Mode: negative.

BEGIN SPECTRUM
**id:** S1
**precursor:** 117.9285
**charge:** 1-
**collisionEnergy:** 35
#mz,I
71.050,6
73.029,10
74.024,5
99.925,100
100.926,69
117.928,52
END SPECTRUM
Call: Likely inorganic or metal-containing ion. RT 485 s.

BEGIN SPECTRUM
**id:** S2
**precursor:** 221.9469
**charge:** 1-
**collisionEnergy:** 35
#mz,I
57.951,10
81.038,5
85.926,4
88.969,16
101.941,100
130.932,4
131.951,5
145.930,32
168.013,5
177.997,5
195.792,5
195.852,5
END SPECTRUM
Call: Likely inorganic or metal-containing ion. RT 486 s.

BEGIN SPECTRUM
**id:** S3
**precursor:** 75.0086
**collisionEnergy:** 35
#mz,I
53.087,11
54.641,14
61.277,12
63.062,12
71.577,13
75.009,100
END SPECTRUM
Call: The ion is C2H3O3-. Possibly formed in the source. RT 487 s.

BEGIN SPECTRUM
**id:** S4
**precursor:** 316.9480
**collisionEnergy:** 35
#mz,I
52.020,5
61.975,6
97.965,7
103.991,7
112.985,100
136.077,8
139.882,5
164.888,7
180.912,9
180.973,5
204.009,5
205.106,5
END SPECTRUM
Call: Likely inorganic or metal-containing ion. RT 487 s.

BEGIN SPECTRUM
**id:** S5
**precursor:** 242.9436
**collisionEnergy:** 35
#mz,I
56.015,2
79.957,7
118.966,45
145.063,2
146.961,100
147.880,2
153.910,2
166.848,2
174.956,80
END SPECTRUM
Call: Likely inorganic or metal-containing ion. This scan alone may not settle the call. RT 488 s.

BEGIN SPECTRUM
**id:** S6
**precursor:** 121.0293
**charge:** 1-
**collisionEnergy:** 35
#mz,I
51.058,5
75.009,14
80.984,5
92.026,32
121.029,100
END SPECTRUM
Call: Tentative composition C7H5O2-. RT 488 s.
Chance of each structure for C7H6O2 [M-H]-: 4-hydroxybenzaldehyde, O=Cc1ccc(O)cc1, p=0.36; none of these, p=0.64
Peak formulas, by exact mass: m/z 121.029 C7H5O2- precursor; m/z 92.026 C6H4O-•

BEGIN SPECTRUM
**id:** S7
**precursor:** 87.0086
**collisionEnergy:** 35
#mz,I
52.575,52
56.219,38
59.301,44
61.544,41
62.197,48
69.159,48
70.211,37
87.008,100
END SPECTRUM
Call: The ion is C3H3O3-. Possibly formed in the source. Much of the strong signal is not assigned to this ion. RT 489 s.

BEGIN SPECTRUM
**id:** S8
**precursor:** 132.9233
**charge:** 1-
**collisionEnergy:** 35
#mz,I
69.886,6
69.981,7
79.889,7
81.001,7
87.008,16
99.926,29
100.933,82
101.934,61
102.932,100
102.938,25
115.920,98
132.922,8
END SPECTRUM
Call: Likely inorganic or metal-containing ion. RT 490 s.

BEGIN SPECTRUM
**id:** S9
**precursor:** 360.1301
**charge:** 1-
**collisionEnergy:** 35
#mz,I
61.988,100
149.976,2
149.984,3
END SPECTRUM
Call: Tentative composition C15H22NO9-. This scan alone may not settle the call. RT 491 s.

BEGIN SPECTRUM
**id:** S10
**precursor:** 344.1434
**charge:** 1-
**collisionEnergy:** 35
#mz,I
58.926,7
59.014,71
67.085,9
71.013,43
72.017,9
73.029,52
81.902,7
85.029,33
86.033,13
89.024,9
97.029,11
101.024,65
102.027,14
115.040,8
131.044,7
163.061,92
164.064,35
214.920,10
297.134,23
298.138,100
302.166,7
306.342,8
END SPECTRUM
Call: The ion is C16H23O8-. The selected precursor is its M+1 isotope peak. RT 492 s.

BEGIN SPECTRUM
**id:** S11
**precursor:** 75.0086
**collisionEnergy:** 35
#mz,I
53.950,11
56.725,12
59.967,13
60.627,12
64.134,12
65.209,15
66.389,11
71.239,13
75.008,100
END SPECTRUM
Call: The ion is C2H3O3-. Possibly formed in the source. RT 493 s.

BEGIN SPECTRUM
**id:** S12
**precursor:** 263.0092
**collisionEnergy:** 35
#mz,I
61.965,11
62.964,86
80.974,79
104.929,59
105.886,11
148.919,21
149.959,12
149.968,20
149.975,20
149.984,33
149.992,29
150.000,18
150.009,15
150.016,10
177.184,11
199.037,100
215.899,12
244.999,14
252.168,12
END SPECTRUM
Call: Neutral losses: H2O to 244.999. Ranked ion formulas (unconfirmed): C5H13O8P2-, score 0.90. Top candidate: [M-H]- of C5H14O8P2. If C5H13O8P2-: assigned ions: 244.999 C5H11O7P2-, 80.974 H2O3P-. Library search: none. RT 493 s.

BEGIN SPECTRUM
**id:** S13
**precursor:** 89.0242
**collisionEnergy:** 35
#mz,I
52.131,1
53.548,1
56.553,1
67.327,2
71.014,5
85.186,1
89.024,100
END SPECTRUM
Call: The ion is C3H5O3-. This scan alone may not settle the call. RT 493 s.

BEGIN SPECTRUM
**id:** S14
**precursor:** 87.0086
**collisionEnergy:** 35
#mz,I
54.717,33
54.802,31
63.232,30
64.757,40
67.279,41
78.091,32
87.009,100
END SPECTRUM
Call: Tentative composition C3H3O3-. Possibly formed in the source. Much of the strong signal is not assigned to this ion. RT 494 s.

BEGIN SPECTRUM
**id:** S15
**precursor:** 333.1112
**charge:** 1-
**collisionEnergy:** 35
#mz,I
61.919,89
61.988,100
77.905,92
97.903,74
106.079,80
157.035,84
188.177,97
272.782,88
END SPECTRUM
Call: The ion is C15H22ClO6-. Another ion of the same compound would help confirm this. Much of the strong signal is not assigned to this ion. RT 495 s.

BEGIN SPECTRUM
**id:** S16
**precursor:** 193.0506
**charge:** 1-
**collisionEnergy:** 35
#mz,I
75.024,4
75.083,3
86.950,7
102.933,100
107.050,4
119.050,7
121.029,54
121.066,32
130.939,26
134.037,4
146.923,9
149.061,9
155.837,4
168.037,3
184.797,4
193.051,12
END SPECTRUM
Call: Tentative composition C10H9O4-. Much of the strong signal is not assigned to this ion. RT 497 s.

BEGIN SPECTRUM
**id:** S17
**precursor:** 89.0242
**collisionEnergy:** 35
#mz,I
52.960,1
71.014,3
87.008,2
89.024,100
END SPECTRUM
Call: The ion is C3H5O3-. RT 498 s.

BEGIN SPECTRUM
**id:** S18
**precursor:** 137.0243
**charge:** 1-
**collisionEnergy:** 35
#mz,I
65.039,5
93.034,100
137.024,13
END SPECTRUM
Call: Likely formula C7H6O3 ([M-H]-, ion C7H5O3-). RT 501 s.
Chance of each structure for C7H6O3 [M-H]-: Salicylic acid, O=C(O)c1ccccc1O, p=0.39; 4-Hydroxybenzoic acid, O=C(O)c1ccc(O)cc1, p=0.13; 5-oxocyclohexa-1,3-diene-1-carboxylic acid, O=C1C=CC=C(C(=O)O)C1, p=0.04; none of these, p=0.44
Peak formulas, by exact mass: m/z 137.024 C7H5O3- precursor; m/z 93.034 C6H5O- (CO2 lost); m/z 65.039 C5H5- (C2O3 lost)

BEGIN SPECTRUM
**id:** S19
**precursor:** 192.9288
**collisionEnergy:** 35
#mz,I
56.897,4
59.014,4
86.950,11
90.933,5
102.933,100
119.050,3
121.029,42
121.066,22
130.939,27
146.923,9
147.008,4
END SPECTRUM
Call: Likely inorganic or metal-containing ion. This scan alone may not settle the call. The spectrum may be mixed. RT 501 s.

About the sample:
Sample origin: Homo sapiens
Mass spectrometer: Thermo Fusion Tribrid Orbitrap
Material: colon biopsy
Treatment: after FMT-AID
Clinical group: ulcerative colitis
Run details: sample source: Biopsy; factor: Post-FMT
Study: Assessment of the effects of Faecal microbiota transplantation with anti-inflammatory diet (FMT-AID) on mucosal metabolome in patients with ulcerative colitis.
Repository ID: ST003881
